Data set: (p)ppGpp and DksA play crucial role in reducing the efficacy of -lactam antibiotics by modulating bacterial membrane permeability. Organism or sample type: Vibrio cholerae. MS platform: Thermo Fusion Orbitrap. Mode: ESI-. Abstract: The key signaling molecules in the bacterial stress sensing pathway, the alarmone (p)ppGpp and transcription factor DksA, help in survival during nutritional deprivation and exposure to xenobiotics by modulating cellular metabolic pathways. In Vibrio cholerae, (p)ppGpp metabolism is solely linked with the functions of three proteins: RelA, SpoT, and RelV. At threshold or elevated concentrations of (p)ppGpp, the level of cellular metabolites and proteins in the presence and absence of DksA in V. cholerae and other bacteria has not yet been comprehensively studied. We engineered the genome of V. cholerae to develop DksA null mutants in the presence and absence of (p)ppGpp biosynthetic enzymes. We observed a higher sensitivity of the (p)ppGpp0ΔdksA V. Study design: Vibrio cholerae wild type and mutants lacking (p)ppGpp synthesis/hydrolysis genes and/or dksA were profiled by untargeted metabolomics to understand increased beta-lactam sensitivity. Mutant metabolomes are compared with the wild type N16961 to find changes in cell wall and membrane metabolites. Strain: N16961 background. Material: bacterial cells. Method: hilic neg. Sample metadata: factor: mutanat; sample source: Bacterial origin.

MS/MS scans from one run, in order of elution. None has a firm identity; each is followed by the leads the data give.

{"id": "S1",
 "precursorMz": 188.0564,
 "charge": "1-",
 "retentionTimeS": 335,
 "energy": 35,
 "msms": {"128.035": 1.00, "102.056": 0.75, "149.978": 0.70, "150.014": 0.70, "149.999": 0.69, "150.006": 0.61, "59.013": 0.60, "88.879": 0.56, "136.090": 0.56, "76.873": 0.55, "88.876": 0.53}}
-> Composition C7H10NO5-; not identified further. Some main peaks are unassigned, so the spectrum may be mixed.

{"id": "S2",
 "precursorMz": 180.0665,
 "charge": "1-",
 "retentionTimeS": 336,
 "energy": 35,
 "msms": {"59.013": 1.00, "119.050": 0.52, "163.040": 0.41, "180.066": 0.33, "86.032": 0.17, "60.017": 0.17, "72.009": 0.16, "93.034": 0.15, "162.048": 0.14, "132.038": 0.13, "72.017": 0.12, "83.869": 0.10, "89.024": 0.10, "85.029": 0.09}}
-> [M-H]- of C9H11NO3; best candidate, uncertain: Tyrosine, NC(Cc1ccc(O)cc1)C(=O)O. Likely class: Carboxylic acids and derivatives. Estimated probability 0.61.
Possible structures for C9H11NO3 [M-H]- (probability): 61% Tyrosine, NC(Cc1ccc(O)cc1)C(=O)O; 7% o-Tyrosine, NC(Cc1ccccc1O)C(=O)O; 32% not listed
Annotated peaks: 59.013 C2H3O2-; 72.009 C2H2NO2-; 85.029 C4H5O2-; 89.024 C3H5O3-; 93.034 C6H5O-; 119.050 C8H7O-; 163.040 C9H7O3-; 180.066 precursor

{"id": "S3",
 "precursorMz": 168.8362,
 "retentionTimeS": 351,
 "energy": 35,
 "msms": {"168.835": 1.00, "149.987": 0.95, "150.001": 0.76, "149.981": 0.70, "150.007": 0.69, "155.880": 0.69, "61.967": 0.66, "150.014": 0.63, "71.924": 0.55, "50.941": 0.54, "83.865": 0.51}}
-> Likely inorganic or metal-containing ion. Estimated probability 0.65.

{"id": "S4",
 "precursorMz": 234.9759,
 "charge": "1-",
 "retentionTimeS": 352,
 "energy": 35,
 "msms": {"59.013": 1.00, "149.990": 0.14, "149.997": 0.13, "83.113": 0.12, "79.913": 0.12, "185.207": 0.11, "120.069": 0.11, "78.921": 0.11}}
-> Formula candidates: C6H4ClN2O6- 0.23. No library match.

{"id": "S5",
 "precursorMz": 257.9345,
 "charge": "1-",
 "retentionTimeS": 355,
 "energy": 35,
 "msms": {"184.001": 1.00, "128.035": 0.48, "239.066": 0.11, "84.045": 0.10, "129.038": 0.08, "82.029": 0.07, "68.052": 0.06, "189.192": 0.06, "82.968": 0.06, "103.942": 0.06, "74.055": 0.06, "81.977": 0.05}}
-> No formula scored well. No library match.

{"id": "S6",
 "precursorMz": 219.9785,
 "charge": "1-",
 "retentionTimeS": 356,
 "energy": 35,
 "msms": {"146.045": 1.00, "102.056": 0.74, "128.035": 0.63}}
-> Tentative composition C3H8ClNO6P-. This ion alone may not settle the call. Some main peaks are unassigned, so the spectrum may be mixed.

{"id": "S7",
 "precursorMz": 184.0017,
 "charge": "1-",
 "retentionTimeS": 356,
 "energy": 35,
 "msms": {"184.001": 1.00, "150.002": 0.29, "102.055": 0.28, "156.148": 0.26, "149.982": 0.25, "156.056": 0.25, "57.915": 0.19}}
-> Tentative composition C3H7NO6P-. Some main peaks are unassigned, so the spectrum may be mixed.

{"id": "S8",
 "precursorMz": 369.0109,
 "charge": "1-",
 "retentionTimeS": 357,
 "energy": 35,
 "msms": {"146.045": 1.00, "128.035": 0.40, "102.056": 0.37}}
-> No formula scored well. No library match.

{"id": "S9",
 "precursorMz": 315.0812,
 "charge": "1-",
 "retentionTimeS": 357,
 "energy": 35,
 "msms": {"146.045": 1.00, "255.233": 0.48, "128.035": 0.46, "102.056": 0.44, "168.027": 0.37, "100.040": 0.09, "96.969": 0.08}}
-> Tentative composition C10H16N2NaO8-. This ion alone may not settle the call. Estimated probability 0.83.
Annotated peaks: 100.040 C4H6NO2-; 102.056 C4H8NO2-; 128.035 C5H6NO3-; 146.045 C5H8NO4-; 168.027 C5H7NNaO4-

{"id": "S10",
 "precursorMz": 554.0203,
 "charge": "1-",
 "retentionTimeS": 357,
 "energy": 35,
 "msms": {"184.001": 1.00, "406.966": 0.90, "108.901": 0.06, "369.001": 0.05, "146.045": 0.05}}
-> Formula candidates: C24H17BrN3O8- 0.08. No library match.

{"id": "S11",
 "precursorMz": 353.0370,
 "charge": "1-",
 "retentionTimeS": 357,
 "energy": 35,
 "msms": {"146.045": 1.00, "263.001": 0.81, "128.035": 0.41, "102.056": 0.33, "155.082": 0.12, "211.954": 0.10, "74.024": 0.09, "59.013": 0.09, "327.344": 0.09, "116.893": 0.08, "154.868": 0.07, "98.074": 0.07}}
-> No formula scored well. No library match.

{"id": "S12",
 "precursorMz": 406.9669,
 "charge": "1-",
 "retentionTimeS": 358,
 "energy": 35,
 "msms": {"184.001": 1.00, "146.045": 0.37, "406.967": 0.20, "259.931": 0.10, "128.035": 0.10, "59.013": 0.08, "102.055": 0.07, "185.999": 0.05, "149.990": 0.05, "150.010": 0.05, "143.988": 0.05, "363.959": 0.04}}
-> No formula scored well. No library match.

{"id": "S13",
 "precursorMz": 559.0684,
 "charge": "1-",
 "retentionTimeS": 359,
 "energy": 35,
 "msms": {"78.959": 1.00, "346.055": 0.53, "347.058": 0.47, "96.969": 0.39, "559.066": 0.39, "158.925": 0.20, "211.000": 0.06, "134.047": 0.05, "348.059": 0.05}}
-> Tentatively Adenosine 5'-diphosphoribose, Nc1ncnc2c1ncn2C1OC(COP(=O)(O)OP(=O)(O)OCC2OC(O)C(O)C2O)C(O)C1O or a related isomer (C15H23N5O14P2, [M-H]-). Likely class: Purine nucleotides. What was isolated is the M+1 isotope of that ion. Estimated probability 0.51.

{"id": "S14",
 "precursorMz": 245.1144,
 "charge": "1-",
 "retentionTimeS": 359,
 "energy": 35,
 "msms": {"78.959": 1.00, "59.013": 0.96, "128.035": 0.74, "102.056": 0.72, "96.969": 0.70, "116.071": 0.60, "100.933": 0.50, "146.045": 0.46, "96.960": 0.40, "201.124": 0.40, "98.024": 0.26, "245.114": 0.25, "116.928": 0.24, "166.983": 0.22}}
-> Composition C10H17N2O5-; not identified further. Likely class: Carboxylic acids and derivatives. Estimated probability 1.00.
Annotated peaks: 59.013 C2H3O2-; 98.024 C4H4NO2-; 102.056 C4H8NO2-; 116.071 C5H10NO2-; 128.035 C5H6NO3-; 146.045 C5H8NO4-; 201.124 C9H17N2O3-; 245.114 precursor

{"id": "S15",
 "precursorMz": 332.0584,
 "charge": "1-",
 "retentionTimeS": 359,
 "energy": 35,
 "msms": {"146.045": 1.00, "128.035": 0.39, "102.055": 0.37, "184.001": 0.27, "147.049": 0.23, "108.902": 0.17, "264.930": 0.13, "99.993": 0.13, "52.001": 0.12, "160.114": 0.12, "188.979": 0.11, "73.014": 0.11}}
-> No formula scored well. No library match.
